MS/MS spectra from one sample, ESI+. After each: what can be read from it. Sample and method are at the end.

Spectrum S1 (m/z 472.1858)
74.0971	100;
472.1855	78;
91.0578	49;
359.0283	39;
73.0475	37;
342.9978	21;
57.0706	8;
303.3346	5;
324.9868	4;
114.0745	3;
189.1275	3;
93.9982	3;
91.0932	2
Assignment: Reads as metal adduct ion. Confidence 0.95. RT = 487 s

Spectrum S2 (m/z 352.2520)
352.2515	100 = C17H38NO4S+ precursor;
184.0639	27 = C5H14NO4S+;
84.0813	11 = C5H10N+;
166.0535	9 = C5H12NO3S+;
57.0706	7 = C4H9+;
74.0970	5 = C4H12N+;
71.0862	3 = C5H11+;
85.1017	2 = C6H13+;
214.2529	1 = C14H32N+;
88.0760	1 = C4H10NO+;
86.0967	1 = C5H12N+;
182.0481	1 = C5H12NO4S+;
88.0601	1;
58.0656	1 = C3H8N+;
88.0651	1;
146.1042	1
Assignment: The ion is C17H38NO4S+. Confidence 0.99. RT = 487 s.
Ranked candidates for C17H37NO4S [M+H]+: dodecyl-(2-hydroxy-3-sulfopropyl)-dimethylazanium, CCCCCCCCCCCC[N+](C)(C)CC(O)CS(=O)(=O)[O-], p=0.30; none of these, p=0.70

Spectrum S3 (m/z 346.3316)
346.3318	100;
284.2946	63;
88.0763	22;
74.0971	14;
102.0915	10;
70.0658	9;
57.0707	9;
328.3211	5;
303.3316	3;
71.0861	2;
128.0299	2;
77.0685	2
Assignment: The ion is C20H44NO3+. RT = 489 s

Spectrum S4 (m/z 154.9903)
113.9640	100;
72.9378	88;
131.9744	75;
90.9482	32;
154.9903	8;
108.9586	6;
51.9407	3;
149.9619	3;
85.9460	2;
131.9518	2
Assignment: Reads as inorganic or metal-containing ion. Confidence 0.80. RT = 490 s

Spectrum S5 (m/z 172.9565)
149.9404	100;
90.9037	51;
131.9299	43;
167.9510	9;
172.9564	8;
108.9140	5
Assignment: Reads as inorganic or metal-containing ion. Confidence 0.80. RT = 490 s

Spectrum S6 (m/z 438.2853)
74.0971	100 = C4H12N+;
217.6040	11;
57.0706	11 = C4H9+;
217.6293	6;
303.3355	4;
138.3438	3;
74.5518	2;
108.6781	2;
161.7596	2
Assignment: Ion formula probably C24H40NO6+. A better scan would help confirm this. Confidence 0.84. RT = 491 s

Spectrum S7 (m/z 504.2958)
74.0970	100 = C4H12N+;
57.0705	16 = C4H9+;
89.0602	15;
133.0859	6;
175.1117	5 = C12H15O+;
350.4263	4;
231.1756	4;
275.2008	3;
111.1172	3;
147.0802	3;
78.0425	3;
52.9913	2
Assignment: Ion formula probably C28H42NO7+. This ion alone may not settle the call. Confidence 0.86. RT = 491 s

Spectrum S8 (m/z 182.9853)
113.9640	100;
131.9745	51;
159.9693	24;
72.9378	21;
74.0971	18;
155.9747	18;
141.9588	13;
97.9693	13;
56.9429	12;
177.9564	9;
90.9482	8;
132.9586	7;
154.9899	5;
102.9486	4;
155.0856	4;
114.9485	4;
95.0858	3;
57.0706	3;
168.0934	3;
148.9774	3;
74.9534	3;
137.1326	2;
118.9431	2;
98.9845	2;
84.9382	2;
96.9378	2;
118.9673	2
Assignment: Reads as inorganic or metal-containing ion. Confidence 0.80. RT = 491 s

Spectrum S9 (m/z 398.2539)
74.0971	100 = C4H12N+;
218.9434	14;
57.0705	13 = C4H9+;
218.9180	6;
132.1325	5;
237.2622	4
Assignment: Ion formula probably C21H36NO6+. Confidence 0.65. RT = 491 s

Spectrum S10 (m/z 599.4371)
59.0499	100 = C3H7O+;
117.0914	18 = C6H13O2+;
74.0970	16;
57.0342	6 = C3H5O+;
303.3260	3;
57.0707	3;
75.1003	3;
155.9672	2;
55.0650	2;
597.3954	2
Assignment: [M+H]+ of C30H62O11; probably PPG (10), CC(O)COC(C)COC(C)COC(C)COC(C)COC(C)COC(C)COC(C)COC(C)COC(C)CO or a near isomer. Class: Organooxygen compounds. Confidence 0.85. RT = 492 s.
Ranked candidates for C30H62O11 [M+H]+: PPG (10), CC(O)COC(C)COC(C)COC(C)COC(C)COC(C)COC(C)COC(C)COC(C)COC(C)CO, p=0.45; CC(O)COC(C)COC(C)COC(C)COC(C)COCC(C)OCC(C)OCC(C)OCC(C)OCC(C)O, p=0.11; none of these, p=0.44

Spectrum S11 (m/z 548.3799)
74.0971	100;
89.0602	16 = C4H9O2+;
57.0706	12 = C4H9+;
133.0857	6 = C6H13O3+;
222.8360	5;
275.2005	4;
133.0651	4;
231.1736	4;
175.1117	3;
121.0648	3;
385.0498	3
Assignment: Ion formula probably C28H54NO9+. Class: Benzene and substituted derivatives. Confidence 0.81. RT = 493 s

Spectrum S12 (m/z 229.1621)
229.1617	100 = C13H25OS+ precursor;
105.0373	26 = C4H9OS+;
62.9906	20 = CH3OS+;
109.1017	19 = C8H13+;
123.1175	17 = C9H15+;
95.0860	12 = C7H11+;
81.0707	12 = C6H9+;
183.1170	11;
211.1116	11;
83.0862	10 = C6H11+;
97.1016	10 = C7H13+;
179.1803	10 = C13H23+;
171.1173	9;
91.0219	8 = C3H7OS+;
77.0062	8 = C2H5OS+;
201.1268	7;
69.0706	7 = C5H9+;
145.1012	7;
187.1112	6;
57.0707	6 = C4H9+;
201.0908	5;
87.0271	5 = C4H7S+;
169.1012	5;
157.1015	5;
67.0549	5 = C5H7+;
147.0806	5;
168.0946	4;
173.0982	4;
173.1323	4;
159.1169	4;
55.0552	4 = C4H7+;
142.0776	4;
143.0854	4;
137.1320	4 = C10H17+;
214.1096	3;
159.0804	3
Assignment: Ion formula probably C13H25OS+. Confidence 0.56. RT = 494 s

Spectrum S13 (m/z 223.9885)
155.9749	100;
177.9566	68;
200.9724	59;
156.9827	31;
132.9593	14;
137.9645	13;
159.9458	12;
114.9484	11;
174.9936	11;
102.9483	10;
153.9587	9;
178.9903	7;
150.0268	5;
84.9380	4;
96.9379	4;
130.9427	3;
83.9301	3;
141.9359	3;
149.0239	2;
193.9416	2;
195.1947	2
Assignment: Reads as inorganic or metal-containing ion. Confidence 0.80. RT = 494 s

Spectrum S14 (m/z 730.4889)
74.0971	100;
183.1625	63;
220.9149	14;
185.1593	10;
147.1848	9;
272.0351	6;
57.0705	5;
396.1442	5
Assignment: Ranked ion formulas (unconfirmed): C42H68NO9+ (65% of fragment height). The first would be C42H67NO9 as [M+H]+. Assuming C42H68NO9+: main product ions: 74.0971 C4H12N+, 57.0705 C4H9+. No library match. RT = 495 s

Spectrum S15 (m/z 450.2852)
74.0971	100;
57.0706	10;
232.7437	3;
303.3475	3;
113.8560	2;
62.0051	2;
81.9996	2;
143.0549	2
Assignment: Fragments with one fitting formula: 74.0971 C4H12N+. Ranked ion formulas (unconfirmed): C25H40NO6+ (45% of fragment height). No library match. RT = 496 s

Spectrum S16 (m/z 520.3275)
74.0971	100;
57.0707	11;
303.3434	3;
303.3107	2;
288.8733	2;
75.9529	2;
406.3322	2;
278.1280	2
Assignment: Fragments with one fitting formula: 74.0971 C4H12N+. Ranked ion formulas (unconfirmed): C29H46NO7+ (46% of fragment height). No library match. RT = 496 s

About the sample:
Source given for the study: environmental samples
Mass spectrometer: Q Exactive
Preparation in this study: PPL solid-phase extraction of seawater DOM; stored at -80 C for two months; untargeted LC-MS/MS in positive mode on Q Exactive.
Method: LC-MS/MS positive mode, Q Exactive
Setting: shipboard incubation experiment
Material: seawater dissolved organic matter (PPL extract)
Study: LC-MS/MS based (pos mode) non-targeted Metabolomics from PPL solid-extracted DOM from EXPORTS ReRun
Tags: dom, EXPORTS, Marine Metabolomics
